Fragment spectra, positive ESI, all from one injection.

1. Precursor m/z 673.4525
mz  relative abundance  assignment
673.450  1000
309.276  150  C20H37O2+
89.060  139  C4H9O2+
133.086  101
177.112  90
87.042  68
117.091  68  C6H13O2+
310.282  67
80.054  56
102.068  56
221.139  48
146.093  38
227.205  37
283.264  35  C18H35O2+
199.137  31
232.127  31
671.920  31
124.083  25
Best ion formula, uncertain: C36H65O11+. Confidence 0.59. Retention 6.7 min.
Chance of each structure for C36H64O11 [M+H]+: CCCCCCCCCCCC(=O)OCCOCCOCCOCCOCCOCCOCCOCCOCCOc1ccccc1 0.14 | none of these 0.86

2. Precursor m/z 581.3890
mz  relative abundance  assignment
227.201  1000  C14H27O2+
521.305  382
228.207  276
461.289  267
89.060  211  C4H9O2+
133.085  161
401.266  148
522.309  125
579.353  102
577.859  89
462.289  80
177.109  70
307.258  70
259.240  66  C19H31+
399.280  66
255.233  62  C16H31O2+
341.243  54
109.102  53
Tentatively CCCCCCCCCCCC(=O)OCCOCCOCCOCCOCCOCCOCCOCCC(=O)O or a related isomer (C29H56O11, [M+H]+). Confidence 0.50. Retention 6.7 min.
Chance of each structure for C29H56O11 [M+H]+: CCCCCCCCCCCC(=O)OCCOCCOCCOCCOCCOCCOCCOCCC(=O)O 0.35 | CCCCCCCCCCCC(=O)OCCOCCOCCOCCOCCOCCOCCOCC(=O)OC 0.14 | none of these 0.51

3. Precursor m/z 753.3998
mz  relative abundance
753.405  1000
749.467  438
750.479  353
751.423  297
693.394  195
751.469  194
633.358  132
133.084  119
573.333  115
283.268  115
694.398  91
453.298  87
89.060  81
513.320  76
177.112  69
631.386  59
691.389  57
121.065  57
Mass differences fit C6H12O6 to 573.333. Fragments with one fitting formula: 121.065 C8H9O+, 89.060 C4H9O2+. Possible markers: 89.060 (polyethylene glycol unit). Retention 6.7 min.

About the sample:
Organism: Homo sapiens
Instrument: maXis
Study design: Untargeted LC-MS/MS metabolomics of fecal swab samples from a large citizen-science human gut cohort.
Clinical group: healthy
Extract: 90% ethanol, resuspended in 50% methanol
Material: feces
Dataset: AmericanGut3K dataset
Keywords: Fecal
